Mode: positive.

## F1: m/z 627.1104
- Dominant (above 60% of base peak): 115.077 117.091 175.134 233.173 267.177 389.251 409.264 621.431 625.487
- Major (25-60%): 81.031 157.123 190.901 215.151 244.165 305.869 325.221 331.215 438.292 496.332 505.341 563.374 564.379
Ion formula probably C20H29N4O15P2+. tR 572 s.

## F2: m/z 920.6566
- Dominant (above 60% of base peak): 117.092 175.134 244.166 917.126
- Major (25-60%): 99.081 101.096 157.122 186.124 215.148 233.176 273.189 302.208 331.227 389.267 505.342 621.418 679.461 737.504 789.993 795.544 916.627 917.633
Low-mass fragments fit 117.092 C6H13O2+, 101.096 C6H13O+, 99.081 C6H11O+. Formula: undetermined. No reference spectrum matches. tR 572 s.

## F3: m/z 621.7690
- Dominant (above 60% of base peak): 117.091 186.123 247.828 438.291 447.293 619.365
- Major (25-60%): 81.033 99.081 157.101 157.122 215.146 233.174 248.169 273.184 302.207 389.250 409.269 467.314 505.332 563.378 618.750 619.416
Low-mass fragments fit 157.101 C12H13+, 99.081 C6H11O+. Formula: undetermined. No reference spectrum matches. tR 574 s.

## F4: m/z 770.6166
- Dominant (above 60% of base peak): 262.254 [C18H32N+] 590.553 [C38H72NO3+]
- Major (25-60%): 87.044 [C4H7O2+] 572.538 [C38H70NO2+] 752.606 [C44H82NO8+ loss of H2O]
- Minor (5-25%): 101.069 117.091 [C6H13O2+] 175.113 [C12H15O+] 175.133 [C9H19O3+] 245.222 250.251 263.257 276.855 280.269 281.270 337.100 573.533 591.554 603.511 752.547 753.539 753.605
Likely formula C44H83NO9 ([M+H]+, ion C44H84NO9+). Estimated probability 0.92. tR 575 s.

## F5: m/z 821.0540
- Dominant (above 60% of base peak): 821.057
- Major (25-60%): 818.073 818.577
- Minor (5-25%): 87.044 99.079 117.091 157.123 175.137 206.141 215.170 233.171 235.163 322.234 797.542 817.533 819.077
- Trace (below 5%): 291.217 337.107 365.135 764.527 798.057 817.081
Low-mass fragments fit 157.123 C9H17O2+, 87.044 C4H7O2+. Formula: undetermined. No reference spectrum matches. tR 577 s.

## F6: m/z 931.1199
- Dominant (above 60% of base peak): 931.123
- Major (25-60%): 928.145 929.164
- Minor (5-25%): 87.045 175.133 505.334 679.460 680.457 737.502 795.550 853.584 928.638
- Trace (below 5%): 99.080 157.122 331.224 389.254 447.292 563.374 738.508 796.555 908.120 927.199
Low-mass fragments fit 157.122 C9H17O2+, 87.045 C4H7O2+. Formula: undetermined. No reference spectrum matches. tR 578 s.

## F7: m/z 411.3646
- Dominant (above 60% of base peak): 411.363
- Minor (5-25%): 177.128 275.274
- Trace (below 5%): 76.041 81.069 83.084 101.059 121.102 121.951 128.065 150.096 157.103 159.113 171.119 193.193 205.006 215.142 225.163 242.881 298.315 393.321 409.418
Ion formula probably C29H47O+. A better scan would help confirm this. tR 578 s.

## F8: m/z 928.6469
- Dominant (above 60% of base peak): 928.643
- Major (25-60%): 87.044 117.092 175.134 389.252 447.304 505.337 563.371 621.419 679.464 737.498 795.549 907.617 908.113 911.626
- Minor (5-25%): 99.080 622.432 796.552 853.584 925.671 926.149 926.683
Low-mass fragments fit 117.092 C6H13O2+, 87.044 C4H7O2+. Formula: undetermined. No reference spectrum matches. tR 578 s.

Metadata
Source: Homo sapiens
Acquired on: maXis
Material: feces
Project: Danone fermentation study
